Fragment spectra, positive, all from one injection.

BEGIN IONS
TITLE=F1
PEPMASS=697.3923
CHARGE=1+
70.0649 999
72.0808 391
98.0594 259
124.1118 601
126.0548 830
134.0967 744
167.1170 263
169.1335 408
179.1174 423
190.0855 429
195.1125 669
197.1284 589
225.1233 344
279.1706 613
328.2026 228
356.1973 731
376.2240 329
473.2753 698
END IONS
Small ions: 169.1335 C9H17N2O+, 134.0967 C9H12N+, 124.1118 C8H14N+, 72.0808 C4H10N+, 70.0649 C4H8N+. Elutes at 8.4 min.

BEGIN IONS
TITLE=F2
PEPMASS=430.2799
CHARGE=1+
43.0537 999 C3H7+
57.0697 321 C4H9+
58.0283 164 C2H4NO+
60.0442 571 C2H6NO+
67.0544 224 C5H7+
74.0233 706 C2H4NO2+
79.0541 157 C6H7+
80.0498 238 C5H6N+
81.0698 356 C6H9+
85.1011 372 C6H13+
91.0542 242 C7H7+
93.0701 293 C7H9+
95.0854 353 C7H11+
104.0340 295 C3H6NO3+
105.0692 149 C8H9+
113.0957 198 C7H13O+
121.1003 131 C9H13+
133.1013 243 C10H13+
END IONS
C22H40NO7+; most likely C22H39NO7 as [M+H]+. No structure assigned. Confidence 0.90. Elutes at 8.2 min.

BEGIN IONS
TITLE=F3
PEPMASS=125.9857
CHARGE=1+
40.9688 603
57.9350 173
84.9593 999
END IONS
Likely inorganic or metal-containing ion. A better scan would help confirm this. Confidence 0.78. Elutes at 8.2 min.

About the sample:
Sample origin: Aspergillus section Flavi
Acquired on: Agilent Quadrupole Time-of-Flight LC/MS
Study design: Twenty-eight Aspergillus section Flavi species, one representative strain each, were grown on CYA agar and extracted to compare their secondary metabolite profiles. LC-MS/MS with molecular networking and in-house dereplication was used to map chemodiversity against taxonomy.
Preparation in this study: Three-point inoculation on CYA, 7 days at 25 C in the dark; plugs extracted with isopropanol:ethyl acetate (1:3) with 1% formic acid, sonicated, dried, redissolved in methanol; Agilent QTOF LC-MS/MS, positive ESI.
Time: 7 days
Material: agar culture plugs
Medium: Czapek yeast agar (CYA)
Extract: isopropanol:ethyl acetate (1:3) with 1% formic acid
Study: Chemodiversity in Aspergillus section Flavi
